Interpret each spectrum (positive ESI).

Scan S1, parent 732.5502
89.0602:100 C4H9O2+
133.0859:55
177.1120:18
85.1017:16 C6H13+
87.0446:12 C4H7O2+
117.0912:10 C6H13O2+
227.2002:8 C14H27O2+
227.1274:6 C12H19O4+
97.1015:6 C7H13+
257.2471:6 C16H33O2+
90.0635:5
228.2037:4
83.0861:4
732.5529:4 precursor
134.0892:4
125.0962:3
221.1380:3
131.0703:3
189.1118:3
301.2729:3
Best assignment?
Tentatively CCCCCCCCCCCCOCCOCCOCCOCCOCCOCCOCCOCCOCCOCCOCCOCCO or a related isomer (C36H74O13, [M+NH4]+). (p = 0.53). tR 5.5 min.
Ranked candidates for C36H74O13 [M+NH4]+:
  CCCCCCCCCCCCOCCOCCOCCOCCOCCOCCOCCOCCOCCOCCOCCOCCO 0.53
  something else 0.47

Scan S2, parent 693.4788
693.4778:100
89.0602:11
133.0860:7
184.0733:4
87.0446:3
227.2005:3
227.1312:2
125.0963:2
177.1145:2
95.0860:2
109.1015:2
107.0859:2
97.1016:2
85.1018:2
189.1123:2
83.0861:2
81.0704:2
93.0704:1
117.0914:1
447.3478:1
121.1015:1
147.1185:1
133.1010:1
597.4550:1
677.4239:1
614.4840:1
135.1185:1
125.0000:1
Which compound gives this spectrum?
Small ions: 121.1015 C9H13+, 109.1015 C8H13+, 107.0859 C8H11+, 97.1016 C7H13+, 95.0860 C7H11+, 93.0704 C7H9+, 89.0602 C4H9O2+, 87.0446 C4H7O2+, 85.1018 C6H13+, 83.0861 C6H11+, 81.0704 C6H9+. Possible markers: 89.0602 (polyethylene glycol unit). tR 5.5 min.

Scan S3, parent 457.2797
295.1724:100 C17H27O2S+
135.0804:95 C9H11O+
277.1618:38 C17H25OS+
165.0368:30 C9H9OS+
133.0648:23 C9H9O+
296.1756:23
151.0753:14 C9H11O2+
179.0524:14 C10H11OS+
167.0524:12 C9H11OS+
134.0730:11 C9H10O+•
136.0837:11
105.0702:9 C8H9+
278.1650:9
297.1688:4
143.0888:4
166.0402:3
What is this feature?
C25H45O3S2+; most likely C25H44O3S2 as [M+H]+. No structure assigned. (p = 0.82). tR 5.5 min.

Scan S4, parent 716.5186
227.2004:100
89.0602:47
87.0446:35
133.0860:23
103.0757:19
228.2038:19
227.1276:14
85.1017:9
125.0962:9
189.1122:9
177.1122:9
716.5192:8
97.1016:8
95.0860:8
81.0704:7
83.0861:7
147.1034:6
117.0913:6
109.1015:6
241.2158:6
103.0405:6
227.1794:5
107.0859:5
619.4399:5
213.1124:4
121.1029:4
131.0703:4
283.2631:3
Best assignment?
Small ions: 109.1015 C8H13+, 107.0859 C8H11+, 97.1016 C7H13+, 95.0860 C7H11+, 89.0602 C4H9O2+, 87.0446 C4H7O2+, 85.1017 C6H13+, 83.0861 C6H11+, 81.0704 C6H9+. Possible markers: 89.0602 (polyethylene glycol unit). Candidate ion formulas, none certain: C39H75NO8P+, score 0.17. tR 5.5 min.

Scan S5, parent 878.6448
89.0602:100 C4H9O2+
133.0860:65
87.0446:22 C4H7O2+
177.1122:22
85.1017:15 C6H13+
227.2003:11 C14H27O2+
117.0913:11 C6H13O2+
781.5278:6
131.0704:6 C6H11O3+
175.0964:5 C8H15O4+
97.1016:4 C7H13+
90.0636:4
134.0895:4
221.1384:4 C10H21O5+
447.3467:4
Best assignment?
C43H92NO16+; most likely C43H88O16 as [M+NH4]+. No structure assigned. (p = 0.71). tR 5.5 min.
Ranked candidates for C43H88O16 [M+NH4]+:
  CCCCCCCCCCCCCOCCOCCOCCOCCOCCOCCOCCOCCOCCOCCOCCOCCOCCOCCOCCO 0.36
  CC(C)CCCCCCCCCCOCCOCCOCCOCCOCCOCCOCCOCCOCCOCCOCCOCCOCCOCCOCCO 0.07
  something else 0.57

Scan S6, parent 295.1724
135.0805:100 C9H11O+
165.0368:43 C9H9OS+
133.0649:40 C9H9O+
277.1617:22 C17H25OS+ (loss of H2O)
105.0702:22 C8H9+
151.0753:22 C9H11O2+
134.0731:19 C9H10O+•
295.1724:18 precursor
179.0524:15 C10H11OS+
167.0525:12 C9H11OS+
136.0838:11
278.1650:6
166.0401:5
143.0889:4
87.0268:3
79.0548:3
What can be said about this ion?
Best ion formula, uncertain: C17H27O2S+. (p = 0.79). tR 5.5 min.

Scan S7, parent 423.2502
180.9895:100 C4H6O6P+
89.0602:21 C4H9O2+
162.9790:20 C4H4O5P+
152.9947:19 C3H6O5P+
237.0520:14 C8H14O6P+
133.0860:10
199.0001:6 C4H8O7P+
407.3365:6
181.9928:5
239.1486:4
311.1251:4 C12H24O7P+
255.2316:4
293.1144:4
85.1017:3
What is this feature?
Tentatively dibutyl 2-dibutoxyphosphorylbutanedioate, CCCCOC(=O)CC(C(=O)OCCCC)P(=O)(OCCCC)OCCCC (C20H39O7P, [M+H]+). (p = 0.54). tR 5.5 min.
Ranked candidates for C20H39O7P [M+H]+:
  dibutyl 2-dibutoxyphosphorylbutanedioate, CCCCOC(=O)CC(C(=O)OCCCC)P(=O)(OCCCC)OCCCC 0.54
  something else 0.46

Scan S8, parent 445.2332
445.2307:100 precursor
255.2315:96 C16H31O2+
89.0602:45 C4H9O2+
133.0859:22
389.1695:20 C16H31NaO7P+ (loss of C4H8)
315.0965:19 C12H21NaO6P+
256.2349:19
179.0680:18 C8H12NaO3+
259.0338:17 C8H13NaO6P+
95.0859:8 C7H11+
87.0445:7 C4H7O2+
343.1641:6 C15H29NaO5P+
333.1069:6 C12H23NaO7P+
81.0704:5 C6H9+
390.1727:5
287.1019:5 C11H21NaO5P+
371.1591:5 C16H29NaO6P+ (loss of C4H10O)
177.1119:5
109.1015:5 C8H13+
85.1017:4 C6H13+
83.0861:4 C6H11+
207.0650:4
177.0287:3
316.0992:3
Best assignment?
C20H39NaO7P+; most likely C20H39O7P as [M+Na]+. No structure assigned. A better scan would help confirm this. (p = 0.88). tR 5.6 min.
Ranked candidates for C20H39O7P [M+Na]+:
  dibutyl 2-dibutoxyphosphorylbutanedioate, CCCCOC(=O)CC(C(=O)OCCCC)P(=O)(OCCCC)OCCCC 0.43
  CC(C)COC(=O)CC(C(=O)OCC(C)C)P(=O)(OCC(C)C)OCC(C)C (in silico) 0.05
  something else 0.52

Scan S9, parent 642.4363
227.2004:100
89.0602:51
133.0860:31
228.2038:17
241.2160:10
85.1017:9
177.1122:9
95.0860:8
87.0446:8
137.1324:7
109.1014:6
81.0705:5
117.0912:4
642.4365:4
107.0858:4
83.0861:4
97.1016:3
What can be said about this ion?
Small ions: 137.1324 C10H17+, 109.1014 C8H13+, 95.0860 C7H11+, 89.0602 C4H9O2+, 87.0446 C4H7O2+, 85.1017 C6H13+. Possible markers: 89.0602 (polyethylene glycol unit). tR 5.6 min.

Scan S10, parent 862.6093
255.2315:100 C16H31O2+
89.0602:21 C4H9O2+
256.2348:18
133.0859:13
177.1120:4
87.0445:3
What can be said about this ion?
[M+NH4]+ of C42H84O16; probably CCCCCCCCCCCCCC(=O)OCCOCCOCCOCCOCCOCCOCCOCCOCCOCCOCCOCCOCCOCCO or a near isomer. (p = 0.78). tR 5.6 min.
Ranked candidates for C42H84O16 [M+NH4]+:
  CCCCCCCCCCCCCC(=O)OCCOCCOCCOCCOCCOCCOCCOCCOCCOCCOCCOCCOCCOCCO 0.78
  something else 0.22

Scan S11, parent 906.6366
255.2315:100 C16H31O2+
89.0602:22 C4H9O2+
256.2348:17
133.0859:14
177.1120:4
87.0446:4 C4H7O2+
Best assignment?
[M+NH4]+ of C44H88O17; probably CCCCCCCCCCCCCC(=O)OCCOCCOCCOCCOCCOCCOCCOCCOCCOCCOCCOCCOCCOCCOCCO or a near isomer. Class: Fatty Acyls. (p = 0.78). tR 5.6 min.
Ranked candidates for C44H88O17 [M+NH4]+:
  CCCCCCCCCCCCCC(=O)OCCOCCOCCOCCOCCOCCOCCOCCOCCOCCOCCOCCOCCOCCOCCO 0.78
  something else 0.22

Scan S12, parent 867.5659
867.5647:100 precursor
89.0602:2 C4H9O2+
639.3568:2 C28H56NaO14+
133.0860:2
227.2042:1
95.0870:1
227.1315:1
125.0979:1
87.0447:1 C4H7O2+
255.2319:1 C16H31O2+
640.3580:1
97.1018:1 C7H13+
81.0705:1 C6H9+
283.2641:1 C18H35O2+
256.2395:1
107.0871:1
Which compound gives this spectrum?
[M+Na]+ of C42H84O16; probably CCCCCCCCCCCCCC(=O)OCCOCCOCCOCCOCCOCCOCCOCCOCCOCCOCCOCCOCCOCCO or a near isomer. Another ion of the same compound would help confirm this. (p = 0.73). tR 5.6 min.

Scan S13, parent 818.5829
255.2316:100 C16H31O2+
89.0602:21 C4H9O2+
256.2349:18
133.0860:13
177.1121:4
Annotation?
[M+NH4]+ of C40H80O15; probably CCCCCCCCCCCCCC(=O)OCCOCCOCCOCCOCCOCCOCCOCCOCCOCCOCCOCCOCCO or a near isomer. Class: Fatty Acyls. (p = 0.78). tR 5.6 min.
Ranked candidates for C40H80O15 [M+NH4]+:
  CCCCCCCCCCCCCC(=O)OCCOCCOCCOCCOCCOCCOCCOCCOCCOCCOCCOCCOCCO 0.78
  something else 0.22

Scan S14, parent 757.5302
255.2316:100 C16H31O2+
256.2350:18
89.0602:18 C4H9O2+
133.0860:11
What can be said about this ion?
[M+H]+ of C38H76O14; probably CCCCCCCCCCCCCC(=O)OCCOCCOCCOCCOCCOCCOCCOCCOCCOCCOCCOCCO or a near isomer. (p = 0.73). tR 5.6 min.
Ranked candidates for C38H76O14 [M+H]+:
  CCCCCCCCCCCCCC(=O)OCCOCCOCCOCCOCCOCCOCCOCCOCCOCCOCCOCCO 0.73
  something else 0.27

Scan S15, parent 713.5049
255.2316:100 C16H31O2+
256.2349:18
89.0602:16 C4H9O2+
133.0859:10
Identity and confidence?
[M+H]+ of C36H72O13; probably CCCCCCCCCCCCCC(=O)OCCOCCOCCOCCOCCOCCOCCOCCOCCOCCOCCO or a near isomer. (p = 0.72). tR 5.6 min.
Ranked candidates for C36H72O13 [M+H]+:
  CCCCCCCCCCCCCC(=O)OCCOCCOCCOCCOCCOCCOCCOCCOCCOCCOCCO 0.72
  something else 0.28

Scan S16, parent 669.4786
255.2317:100 C16H31O2+
256.2350:19
89.0602:15 C4H9O2+
133.0860:9
Which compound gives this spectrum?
Best ion formula, uncertain: C34H69O12+. Another ion of the same compound would help confirm this. (p = 0.63). tR 5.6 min.

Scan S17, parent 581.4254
255.2316:100 C16H31O2+
256.2349:20
89.0602:11 C4H9O2+
133.0859:6
Best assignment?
Tentatively CCCCCCCCCCCCCC(=O)OCCOCCOCCOCCOCCOCCOCCOCCO or a related isomer (C30H60O10, [M+H]+). (p = 0.68). tR 5.6 min.
Ranked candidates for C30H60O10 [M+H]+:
  CCCCCCCCCCCCCC(=O)OCCOCCOCCOCCOCCOCCOCCOCCO 0.68
  something else 0.32

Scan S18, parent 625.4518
255.2316:100 C16H31O2+
256.2349:20
89.0602:15 C4H9O2+
133.0859:8
Which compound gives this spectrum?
[M+H]+ of C32H64O11; probably CCCCCCCCCCCCCC(=O)OCCOCCOCCOCCOCCOCCOCCOCCOCCO or a near isomer. (p = 0.72). tR 5.6 min.
Ranked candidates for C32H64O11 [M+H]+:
  CCCCCCCCCCCCCC(=O)OCCOCCOCCOCCOCCOCCOCCOCCOCCO 0.72
  something else 0.28

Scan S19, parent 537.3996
255.2316:100 C16H31O2+
256.2350:20
89.0602:10 C4H9O2+
133.0860:6
255.2066:5
Identity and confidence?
Tentatively CCCCCCCCCCCCCC(=O)OCCOCCOCCOCCOCCOCCOCCO or a related isomer (C28H56O9, [M+H]+). (p = 0.67). tR 5.7 min.
Ranked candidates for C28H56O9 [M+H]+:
  CCCCCCCCCCCCCC(=O)OCCOCCOCCOCCOCCOCCOCCO 0.67
  something else 0.33

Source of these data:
Species: Homo sapiens
MS platform: Q Exactive
Preparation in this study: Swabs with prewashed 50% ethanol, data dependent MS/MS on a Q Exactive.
Material: skin or object surface swab
Extract: 50% ethanol swab
Title: MS Group 4 Person 4.1 through 4.4
Accession: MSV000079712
